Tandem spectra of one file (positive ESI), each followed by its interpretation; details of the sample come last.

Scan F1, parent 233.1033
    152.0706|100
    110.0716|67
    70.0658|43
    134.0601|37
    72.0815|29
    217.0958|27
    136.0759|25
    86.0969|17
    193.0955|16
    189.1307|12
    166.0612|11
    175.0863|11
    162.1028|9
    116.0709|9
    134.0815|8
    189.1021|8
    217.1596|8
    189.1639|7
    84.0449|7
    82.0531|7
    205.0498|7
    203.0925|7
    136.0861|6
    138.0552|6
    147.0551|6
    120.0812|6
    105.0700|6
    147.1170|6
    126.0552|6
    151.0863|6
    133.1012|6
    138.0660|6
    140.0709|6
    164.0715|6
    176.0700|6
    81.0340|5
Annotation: Main product ions: 152.0706 C8H10NO2+, 110.0716 C5H8N3+. Ion formula probably C11H13N4O2+. Confidence 0.59. Eluted at 167 s.

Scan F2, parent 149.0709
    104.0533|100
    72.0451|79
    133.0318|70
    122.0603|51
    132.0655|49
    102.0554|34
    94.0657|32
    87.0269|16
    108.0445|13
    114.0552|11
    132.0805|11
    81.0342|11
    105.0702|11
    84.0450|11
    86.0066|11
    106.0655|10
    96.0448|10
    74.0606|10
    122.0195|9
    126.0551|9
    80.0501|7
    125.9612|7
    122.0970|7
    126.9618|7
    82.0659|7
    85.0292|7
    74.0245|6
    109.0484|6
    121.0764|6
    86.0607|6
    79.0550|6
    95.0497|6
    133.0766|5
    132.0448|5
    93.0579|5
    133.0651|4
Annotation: Fragment formulas: 122.0603 C7H8NO+, 108.0445 C6H6NO+, 94.0657 C6H8N+, 72.0451 C3H6NO+. Ion formula probably C8H9N2O+. Some main peaks are unassigned, so the spectrum may be mixed. Eluted at 162 s.

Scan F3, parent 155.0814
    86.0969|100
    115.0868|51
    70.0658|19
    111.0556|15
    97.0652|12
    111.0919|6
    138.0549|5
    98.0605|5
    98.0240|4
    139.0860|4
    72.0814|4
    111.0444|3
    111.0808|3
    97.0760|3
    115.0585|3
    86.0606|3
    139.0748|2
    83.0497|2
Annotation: Main product ions: 111.0556 C5H7N2O+, 70.0658 C4H8N+. Ion formula C7H11N2O2+; adduct and structure open. Some main peaks are unassigned, so the spectrum may be mixed. Eluted at 166 s.

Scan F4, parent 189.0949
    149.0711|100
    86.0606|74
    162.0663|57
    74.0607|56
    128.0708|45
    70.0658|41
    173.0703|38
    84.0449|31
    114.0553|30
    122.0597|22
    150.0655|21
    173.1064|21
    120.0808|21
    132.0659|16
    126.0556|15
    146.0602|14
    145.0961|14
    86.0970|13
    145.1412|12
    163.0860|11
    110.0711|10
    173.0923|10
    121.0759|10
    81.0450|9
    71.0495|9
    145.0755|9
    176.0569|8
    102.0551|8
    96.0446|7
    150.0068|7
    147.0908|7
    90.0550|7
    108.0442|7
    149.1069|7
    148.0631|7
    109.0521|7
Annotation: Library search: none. Formula: undetermined. By mass alone: 90.0550 C3H8NO2+, 71.0495 C4H7O+. Eluted at 168 s.

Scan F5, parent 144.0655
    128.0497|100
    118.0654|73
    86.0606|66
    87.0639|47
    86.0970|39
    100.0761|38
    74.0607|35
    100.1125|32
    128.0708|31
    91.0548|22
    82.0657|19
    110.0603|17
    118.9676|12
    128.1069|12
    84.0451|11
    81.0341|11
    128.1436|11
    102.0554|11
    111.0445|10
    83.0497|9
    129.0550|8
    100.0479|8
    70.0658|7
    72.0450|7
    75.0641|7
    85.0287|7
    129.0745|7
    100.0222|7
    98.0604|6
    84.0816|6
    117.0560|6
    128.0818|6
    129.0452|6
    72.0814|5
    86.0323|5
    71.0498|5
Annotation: Ion formula C6H10NO3+; adduct and structure open. This scan alone may not settle the call. Some main peaks are unassigned, so the spectrum may be mixed. Eluted at 154 s.

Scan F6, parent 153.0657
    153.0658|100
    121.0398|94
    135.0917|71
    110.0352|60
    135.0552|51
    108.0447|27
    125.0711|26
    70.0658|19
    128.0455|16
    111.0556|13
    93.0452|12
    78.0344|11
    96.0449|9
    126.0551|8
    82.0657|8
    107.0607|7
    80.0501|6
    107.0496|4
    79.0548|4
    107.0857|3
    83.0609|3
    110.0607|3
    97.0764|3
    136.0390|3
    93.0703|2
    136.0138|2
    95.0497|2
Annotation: Assigned ions: 135.0552 C7H7N2O+, 125.0711 C6H9N2O+, 121.0398 C6H5N2O+, 108.0447 C6H6NO+. Ion C7H9N2O2+, likely [M+H]+ of C7H8N2O2; structure open. Confidence 0.84. Eluted at 164 s.

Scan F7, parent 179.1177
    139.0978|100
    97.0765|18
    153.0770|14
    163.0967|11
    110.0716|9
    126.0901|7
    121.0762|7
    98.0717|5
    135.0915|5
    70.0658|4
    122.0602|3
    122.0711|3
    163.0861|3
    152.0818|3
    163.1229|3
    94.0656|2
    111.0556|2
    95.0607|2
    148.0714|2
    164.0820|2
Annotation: Ion formula C10H15N2O+; adduct and structure open. This scan alone may not settle the call. Eluted at 168 s.

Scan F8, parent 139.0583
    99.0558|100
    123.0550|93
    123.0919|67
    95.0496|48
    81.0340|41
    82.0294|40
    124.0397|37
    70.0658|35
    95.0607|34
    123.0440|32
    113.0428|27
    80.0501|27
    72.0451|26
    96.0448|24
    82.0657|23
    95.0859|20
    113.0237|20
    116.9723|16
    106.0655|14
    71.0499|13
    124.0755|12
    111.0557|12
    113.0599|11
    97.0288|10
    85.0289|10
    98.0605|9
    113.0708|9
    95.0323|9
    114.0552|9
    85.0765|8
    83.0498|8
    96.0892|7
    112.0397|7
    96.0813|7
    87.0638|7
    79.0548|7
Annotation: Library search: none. Formula: undetermined. By mass alone: 79.0548 C6H7+. Eluted at 157 s.

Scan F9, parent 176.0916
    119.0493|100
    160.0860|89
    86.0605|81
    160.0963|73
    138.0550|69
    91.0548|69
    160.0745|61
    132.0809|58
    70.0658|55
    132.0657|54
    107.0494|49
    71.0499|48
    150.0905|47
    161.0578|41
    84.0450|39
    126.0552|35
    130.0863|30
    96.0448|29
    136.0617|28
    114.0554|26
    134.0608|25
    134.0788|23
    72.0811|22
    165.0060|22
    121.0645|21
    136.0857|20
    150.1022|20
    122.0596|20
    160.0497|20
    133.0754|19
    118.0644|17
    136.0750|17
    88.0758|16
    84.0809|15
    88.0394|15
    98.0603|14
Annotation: Fragments: 132.0657 C5H10NO3+, 126.0552 C6H8NO2+, 86.0605 C4H8NO+, 84.0450 C4H6NO+, 71.0499 C4H7O+, 70.0658 C4H8N+. Ion C7H14NO4+, likely [M+H]+ of C7H13NO4; structure open. Eluted at 167 s.

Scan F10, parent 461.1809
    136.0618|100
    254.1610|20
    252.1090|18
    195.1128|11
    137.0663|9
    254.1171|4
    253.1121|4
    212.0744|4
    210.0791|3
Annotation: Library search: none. Formula candidates: C17H29N6O7S+, score 0.15. By mass alone: 136.0618 C5H6N5+. Eluted at 161 s.

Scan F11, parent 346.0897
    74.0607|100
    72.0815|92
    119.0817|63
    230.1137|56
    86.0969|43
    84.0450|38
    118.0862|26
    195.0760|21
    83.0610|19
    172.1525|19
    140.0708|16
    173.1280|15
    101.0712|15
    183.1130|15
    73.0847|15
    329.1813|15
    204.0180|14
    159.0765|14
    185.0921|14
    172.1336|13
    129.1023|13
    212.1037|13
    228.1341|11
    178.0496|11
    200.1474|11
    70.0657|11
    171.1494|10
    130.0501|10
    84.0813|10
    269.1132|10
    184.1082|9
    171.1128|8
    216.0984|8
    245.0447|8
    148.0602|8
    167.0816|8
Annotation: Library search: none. Formula: undetermined. By mass alone: 119.0817 C4H11N2O2+, 118.0862 C5H12NO2+, 86.0969 C5H12N+. Eluted at 165 s.

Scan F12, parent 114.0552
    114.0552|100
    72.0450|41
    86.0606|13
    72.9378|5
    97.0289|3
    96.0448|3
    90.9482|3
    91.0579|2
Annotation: Peaks explained: 86.0606 C4H8NO+, 72.0450 C3H6NO+. Ion C5H8NO2+, likely [M+H]+ of C5H7NO2; structure open. Confidence 0.86. Eluted at 158 s.

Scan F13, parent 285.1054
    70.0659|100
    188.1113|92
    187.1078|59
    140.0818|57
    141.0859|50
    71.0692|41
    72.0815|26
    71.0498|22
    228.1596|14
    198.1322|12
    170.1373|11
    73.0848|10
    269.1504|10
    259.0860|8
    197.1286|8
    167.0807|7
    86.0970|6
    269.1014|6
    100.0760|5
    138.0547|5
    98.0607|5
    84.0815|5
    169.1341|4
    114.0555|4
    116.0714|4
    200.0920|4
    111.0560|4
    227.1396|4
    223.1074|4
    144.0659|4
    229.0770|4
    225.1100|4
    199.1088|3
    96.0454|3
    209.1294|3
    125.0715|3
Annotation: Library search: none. Formula: undetermined. By mass alone: 140.0818 C6H10N3O+, 100.0760 C5H10NO+, 86.0970 C5H12N+. Eluted at 160 s.

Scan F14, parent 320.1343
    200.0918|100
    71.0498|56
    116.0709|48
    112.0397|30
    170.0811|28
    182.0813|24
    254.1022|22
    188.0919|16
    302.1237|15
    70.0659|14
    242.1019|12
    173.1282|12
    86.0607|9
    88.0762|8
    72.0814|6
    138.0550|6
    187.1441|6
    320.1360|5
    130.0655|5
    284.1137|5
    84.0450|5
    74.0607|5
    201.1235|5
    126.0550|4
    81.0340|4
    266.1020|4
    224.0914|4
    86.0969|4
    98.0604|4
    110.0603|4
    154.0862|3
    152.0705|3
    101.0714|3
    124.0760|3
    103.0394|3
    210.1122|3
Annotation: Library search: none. Formula: undetermined. Mass differences fit H2O to 302.1237, C5H8O4 to 188.0919. By mass alone: 170.0811 C8H12NO3+, 116.0709 C5H10NO2+, 112.0397 C5H6NO2+. Eluted at 159 s.

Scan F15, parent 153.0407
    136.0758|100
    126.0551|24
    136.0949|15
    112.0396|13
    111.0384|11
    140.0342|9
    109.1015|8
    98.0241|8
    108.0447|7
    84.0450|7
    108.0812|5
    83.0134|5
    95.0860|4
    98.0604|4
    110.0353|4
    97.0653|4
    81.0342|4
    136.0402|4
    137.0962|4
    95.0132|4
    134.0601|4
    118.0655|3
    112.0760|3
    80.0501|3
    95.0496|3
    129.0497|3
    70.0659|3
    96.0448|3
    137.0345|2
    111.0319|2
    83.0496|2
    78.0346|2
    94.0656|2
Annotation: Ion C5H5N4O2+, likely [M+H]+ of C5H4N4O2; structure open. Some main peaks are unassigned, so the spectrum may be mixed. Eluted at 157 s.

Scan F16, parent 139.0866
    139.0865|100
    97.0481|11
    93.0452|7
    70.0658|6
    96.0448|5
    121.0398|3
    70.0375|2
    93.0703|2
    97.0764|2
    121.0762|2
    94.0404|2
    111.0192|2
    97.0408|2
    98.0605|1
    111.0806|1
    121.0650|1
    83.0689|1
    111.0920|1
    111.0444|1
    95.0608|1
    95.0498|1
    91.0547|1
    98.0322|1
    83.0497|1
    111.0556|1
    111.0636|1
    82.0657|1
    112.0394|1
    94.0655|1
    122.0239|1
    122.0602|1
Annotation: Fragments: 96.0448 C5H6NO+, 93.0452 C5H5N2+, 70.0658 C4H8N+. Ion formula C7H11N2O+; adduct and structure open. Eluted at 161 s.

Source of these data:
MS platform: Q Exactive
Run type: medium control
Medium: modified maltose-yeast extract-malt extract agar
Project: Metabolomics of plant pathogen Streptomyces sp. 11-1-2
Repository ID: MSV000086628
